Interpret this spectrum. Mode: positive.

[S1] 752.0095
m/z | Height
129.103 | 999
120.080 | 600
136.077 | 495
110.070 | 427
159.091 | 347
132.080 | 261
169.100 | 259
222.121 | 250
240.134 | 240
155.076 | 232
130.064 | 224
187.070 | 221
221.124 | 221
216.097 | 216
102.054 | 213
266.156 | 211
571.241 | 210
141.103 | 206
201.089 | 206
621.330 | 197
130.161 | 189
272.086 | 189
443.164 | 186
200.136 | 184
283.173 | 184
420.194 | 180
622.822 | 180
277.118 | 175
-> Fragments with one fitting formula: 141.103 C7H13N2O+, 136.077 C8H10NO+, 132.080 C9H10N+, 129.103 C6H13N2O+, 102.054 C4H8NO2+. Often a marker: 136.077 (tyrosine immonium); isomers are possible. RT = 6.1 min

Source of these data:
Source: Homo sapiens
Mass spectrometer: maXis
Material: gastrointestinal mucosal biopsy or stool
Method: aqueous extract, maXis
Dataset: Human dataset
Keywords: Human, Gastrointestinal tract
